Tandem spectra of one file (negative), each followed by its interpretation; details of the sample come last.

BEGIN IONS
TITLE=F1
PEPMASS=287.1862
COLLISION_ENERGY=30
59.0138 999 C2H3O2-
59.9670 28
87.0090 60 C3H3O3-
203.9740 127
227.9738 116
265.8412 34
287.1868 39 C15H27O5- (precursor)
END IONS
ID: Tentative composition C15H27O5-. Another ion of the same compound would help confirm this. Confidence 0.81. The spectrum may be mixed. Retention 814 s.

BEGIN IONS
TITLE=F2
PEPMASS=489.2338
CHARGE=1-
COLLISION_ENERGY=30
59.0138 999 C2H3O2-
160.0642 420
259.7198 322
END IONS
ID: Tentative composition C23H37O11-. A better scan would help confirm this. Confidence 0.81. The spectrum may be mixed. Retention 814 s.

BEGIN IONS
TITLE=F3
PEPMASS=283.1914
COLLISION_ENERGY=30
83.0503 917 C5H7O-
84.8871 687
99.0448 652 C5H7O2-
201.0248 665
206.7801 568
239.2016 999 C15H27O2-
END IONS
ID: Ion formula C16H27O4-; adduct and structure open. A better scan would help confirm this. Confidence 0.97. The spectrum may be mixed. Retention 814 s.

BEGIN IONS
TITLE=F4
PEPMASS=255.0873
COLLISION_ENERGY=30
81.9314 872
87.0087 999 C3H3O3-
END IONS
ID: Ion formula C12H15O6-; adduct and structure open. A better scan would help confirm this. Confidence 0.93. The spectrum may be mixed. Retention 814 s.

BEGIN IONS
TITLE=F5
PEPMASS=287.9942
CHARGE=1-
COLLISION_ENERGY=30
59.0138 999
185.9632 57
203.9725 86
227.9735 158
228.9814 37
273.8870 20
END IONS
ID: Ranked ion formulas (unconfirmed): C8H8N3O5P2- 0.62; C6H11NO8PS- 0.14. Top candidate: [M-H]- of C8H9N3O5P2. If C8H8N3O5P2-: main product ions: 227.9735 C6H4N3O3P2-, 203.9725 C4H4N3O3P2-, 59.0138 C2H3O2-. Precursor loses C2H4O2 to 227.9735. Retention 815 s.

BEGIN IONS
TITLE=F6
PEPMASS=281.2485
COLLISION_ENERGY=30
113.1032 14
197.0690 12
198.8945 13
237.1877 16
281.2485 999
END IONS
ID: Tentative composition C18H33O2-. A better scan would help confirm this. Retention 815 s.

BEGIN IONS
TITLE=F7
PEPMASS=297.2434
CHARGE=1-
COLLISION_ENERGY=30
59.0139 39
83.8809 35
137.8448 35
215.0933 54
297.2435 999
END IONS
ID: Tentative composition C18H33O3-. Retention 815 s.

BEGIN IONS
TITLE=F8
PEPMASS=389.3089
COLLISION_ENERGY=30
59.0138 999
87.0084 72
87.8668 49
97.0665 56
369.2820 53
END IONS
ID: Ranked ion formulas (unconfirmed): C22H45O3S- 0.44. The spectrum may be mixed. Retention 815 s.

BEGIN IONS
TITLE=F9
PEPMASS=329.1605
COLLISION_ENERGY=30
59.0137 999 C2H3O2-
87.0086 317 C3H3O3-
295.2309 236
311.2203 251
329.1619 843 C16H25O7- (precursor)
END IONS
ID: Tentative composition C16H25O7-. A better scan would help confirm this. Confidence 0.88. The spectrum may be mixed. Retention 815 s.

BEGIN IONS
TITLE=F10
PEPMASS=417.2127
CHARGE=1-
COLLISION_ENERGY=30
59.0139 999 C2H3O2-
97.0664 103 C6H9O-
105.8785 115
273.7723 91
END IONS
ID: Tentative composition C20H33O9-. Confidence 0.66. The spectrum may be mixed. Retention 815 s.

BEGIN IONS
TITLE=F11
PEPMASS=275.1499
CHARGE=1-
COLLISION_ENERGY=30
59.0140 999 C2H3O2-
70.8897 385
99.0456 375 C5H7O2-
119.8890 334
250.0637 310
275.1503 905 C13H23O6- (precursor)
END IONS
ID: Tentative composition C13H23O6-. Confidence 0.90. Retention 815 s.

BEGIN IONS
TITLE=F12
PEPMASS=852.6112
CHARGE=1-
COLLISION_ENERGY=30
192.1990 143
281.2510 437
301.2177 999 C20H29O2-
407.8516 136
418.9388 139
492.6600 154
778.5897 541 C46H83O7P-•
END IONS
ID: Ion formula C48H87NO9P-; adduct and structure open. Likely class: Glycerophospholipids. A better scan would help confirm this. Confidence 0.95. Retention 815 s.

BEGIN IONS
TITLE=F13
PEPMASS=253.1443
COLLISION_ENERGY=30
77.8805 181
151.0762 207 C9H11O2-
209.1539 999 C13H21O2-
253.1431 196 C14H21O4- (precursor)
END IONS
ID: Ion C14H21O4-, likely [M-H]- of C14H22O4; structure open. Confidence 0.77. The spectrum may be mixed. Retention 815 s.
Candidates for C14H22O4 [M-H]-, with the chance of each: C=C1C(=O)OC(CCCCCCCC)C1C(=O)O: 0.26 | 4-methyl-2-octyl-5-oxo-2H-furan-3-carboxylic acid, CCCCCCCCC1OC(=O)C(C)=C1C(=O)O: 0.03 | not listed: 0.71

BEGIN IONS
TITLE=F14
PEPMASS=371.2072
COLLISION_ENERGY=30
59.0139 999 C2H3O2-
87.0091 504 C3H3O3-
199.1822 286
206.8880 299
221.8259 290
285.9540 266
END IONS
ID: Tentative composition C19H31O7-. Confidence 0.71. The spectrum may be mixed. Retention 816 s.

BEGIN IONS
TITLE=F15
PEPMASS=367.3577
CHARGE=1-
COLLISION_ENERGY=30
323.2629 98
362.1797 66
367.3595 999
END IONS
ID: Tentative composition C24H47O2-. A better scan would help confirm this. The spectrum may be mixed. Retention 816 s.

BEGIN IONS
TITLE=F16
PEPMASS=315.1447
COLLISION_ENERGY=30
57.0348 189 C3H5O-
59.0138 999 C2H3O2-
87.0090 263 C3H3O3-
281.2141 176
315.1438 396 C15H23O7- (precursor)
END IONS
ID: Tentative composition C15H23O7-. Confidence 0.72. Retention 816 s.

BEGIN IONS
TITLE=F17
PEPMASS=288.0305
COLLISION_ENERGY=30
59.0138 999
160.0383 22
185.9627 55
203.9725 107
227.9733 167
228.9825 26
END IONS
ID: Ranked ion formulas (unconfirmed): C11H12Cl2N3O2- 0.12. The spectrum may be mixed. Retention 816 s.

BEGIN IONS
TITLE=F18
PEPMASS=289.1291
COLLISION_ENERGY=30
57.0347 111 C3H5O-
59.0138 999 C2H3O2-
70.9258 78
113.0615 93 C6H9O2-
129.9873 70
147.9424 70
228.9763 96
END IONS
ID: Tentative composition C13H21O7-. Confidence 0.82. The spectrum may be mixed. Retention 816 s.

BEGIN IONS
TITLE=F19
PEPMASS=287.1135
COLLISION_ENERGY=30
59.0139 999 C2H3O2-
203.9749 68
227.9739 164
258.3085 58
287.1139 139 C13H19O7- (precursor)
END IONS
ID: Tentative composition C13H19O7-. Confidence 0.56. The spectrum may be mixed. Retention 816 s.

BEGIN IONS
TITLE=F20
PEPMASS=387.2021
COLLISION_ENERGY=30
59.0138 999 C2H3O2-
78.0348 156
143.0717 203 C7H11O3-
167.2053 146
387.2029 334 C19H31O8- (precursor)
END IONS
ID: Tentative composition C19H31O8-. Confidence 0.72. The spectrum may be mixed. Retention 816 s.

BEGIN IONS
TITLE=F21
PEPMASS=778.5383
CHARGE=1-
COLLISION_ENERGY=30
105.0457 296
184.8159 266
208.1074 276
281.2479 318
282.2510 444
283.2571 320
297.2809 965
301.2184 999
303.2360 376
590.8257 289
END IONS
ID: Ion formula C44H77NO8P-; adduct and structure open. A better scan would help confirm this. Retention 817 s.

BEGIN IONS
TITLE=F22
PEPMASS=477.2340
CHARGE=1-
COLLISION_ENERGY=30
59.0139 999 C2H3O2-
128.0782 255
155.8180 255
159.0506 283
217.0879 260 C13H13O3-
END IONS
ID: Tentative composition C22H37O11-. A better scan would help confirm this. Confidence 0.88. The spectrum may be mixed. Retention 817 s.

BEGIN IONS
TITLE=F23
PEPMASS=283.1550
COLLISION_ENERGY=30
83.0501 999 C5H7O-
99.0456 783 C5H7O2-
283.1568 953 C15H23O5- (precursor)
END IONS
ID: Tentative composition C15H23O5-. Confidence 0.62. The spectrum may be mixed. Retention 817 s.

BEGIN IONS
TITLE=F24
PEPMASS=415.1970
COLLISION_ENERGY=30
57.0344 170 C3H5O-
59.0137 999 C2H3O2-
143.0721 151 C7H11O3-
174.0009 138
241.9999 131
346.1856 139
END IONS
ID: Tentative composition C20H31O9-. A better scan would help confirm this. Confidence 0.88. The spectrum may be mixed. Retention 817 s.

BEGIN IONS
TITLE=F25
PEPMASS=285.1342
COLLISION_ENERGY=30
59.0138 999 C2H3O2-
267.1969 293
285.1361 402 C14H21O6- (precursor)
END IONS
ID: Tentative composition C14H21O6-. A better scan would help confirm this. Confidence 0.83. The spectrum may be mixed. Retention 817 s.

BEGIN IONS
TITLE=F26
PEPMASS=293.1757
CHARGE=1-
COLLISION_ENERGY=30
59.0139 718 C2H3O2-
170.0785 563
193.1607 999 C13H21O-
199.0507 577
293.1774 797 C17H25O4- (precursor)
END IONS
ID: Ion C17H25O4-, likely [M-H]- of C17H26O4; structure open. A better scan would help confirm this. Confidence 0.79. Retention 817 s.
Candidates for C17H26O4 [M-H]-, with the chance of each: CC(C(=O)O)C(=O)OC1(C(C)C)C2CC3CC(C2)CC1C3: 0.08 | CC(C(=O)O)C(=O)OC1(C(C)C)CC2CC1C1CCCC21: 0.03 | not listed: 0.89

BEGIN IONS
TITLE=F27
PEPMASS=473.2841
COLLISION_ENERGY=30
59.0107 61
59.0137 333 C2H3O2-
87.0087 65 C3H3O3-
473.2831 999 C29H42ClO3- (precursor)
END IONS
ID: Tentatively (2,4-ditert-butylphenyl) 3,5-ditert-butyl-4-hydroxybenzoate, CC(C)(C)c1ccc(OC(=O)c2cc(C(C)(C)C)c(O)c(C(C)(C)C)c2)c(C(C)(C)C)c1 (C29H42O3, [M+Cl]-). Another ion of the same compound would help confirm this. Confidence 0.57. The spectrum may be mixed. Retention 817 s.

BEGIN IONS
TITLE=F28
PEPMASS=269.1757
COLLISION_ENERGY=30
57.0349 636 C3H5O-
145.0441 395
269.1772 999 C15H25O4- (precursor)
END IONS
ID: Ion formula C15H25O4-; adduct and structure open. A better scan would help confirm this. Confidence 0.96. The spectrum may be mixed. Retention 817 s.

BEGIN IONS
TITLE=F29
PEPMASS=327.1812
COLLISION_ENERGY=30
59.0139 999 C2H3O2-
99.0452 308 C5H7O2-
194.8854 287
END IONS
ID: Tentative composition C17H27O6-. Confidence 0.85. The spectrum may be mixed. Retention 817 s.

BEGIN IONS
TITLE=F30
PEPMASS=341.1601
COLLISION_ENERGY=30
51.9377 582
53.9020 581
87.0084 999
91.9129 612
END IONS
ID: Ion formula C17H25O7-; adduct and structure open. A better scan would help confirm this. The spectrum may be mixed. Retention 817 s.

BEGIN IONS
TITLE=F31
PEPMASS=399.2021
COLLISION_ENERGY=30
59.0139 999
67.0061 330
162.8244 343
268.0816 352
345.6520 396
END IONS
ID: Ion formula C20H31O8-; adduct and structure open. A better scan would help confirm this. Much of the strong signal is not assigned to this ion. The spectrum may be mixed. Retention 817 s.

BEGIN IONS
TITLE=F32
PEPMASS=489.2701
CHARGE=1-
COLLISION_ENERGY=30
56.9732 354
59.0138 999 C2H3O2-
87.0087 677 C3H3O3-
155.8176 348
END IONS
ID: Tentative composition C24H41O10-. A better scan would help confirm this. Confidence 0.88. The spectrum may be mixed. Retention 817 s.

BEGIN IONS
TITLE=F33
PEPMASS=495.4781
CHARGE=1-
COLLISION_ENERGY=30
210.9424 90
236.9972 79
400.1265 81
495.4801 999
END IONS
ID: Tentative composition C32H63O3-. A better scan would help confirm this. Retention 818 s.

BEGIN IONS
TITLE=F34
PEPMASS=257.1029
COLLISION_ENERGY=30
51.9011 401
57.0346 531 C3H5O-
87.0086 827 C3H3O3-
99.0454 408 C5H7O2-
122.0010 410
153.0924 629 C9H13O2-
197.0825 425 C10H13O4-
239.1675 441
257.1042 999 C12H17O6- (precursor)
END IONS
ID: Tentative composition C12H17O6-. Confidence 0.70. The spectrum may be mixed. Retention 818 s.

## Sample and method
Source: Caenorhabditis elegans
Instrument: Thermo Orbitrap ID-X Tribrid
Medium: NGM plates with OP50, 51 mM NaCl
Method: negative mode lipidomics, C18
Genotype: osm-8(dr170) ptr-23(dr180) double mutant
Time: day 1 adult
Material: whole worms (day 1 adults)
Sample: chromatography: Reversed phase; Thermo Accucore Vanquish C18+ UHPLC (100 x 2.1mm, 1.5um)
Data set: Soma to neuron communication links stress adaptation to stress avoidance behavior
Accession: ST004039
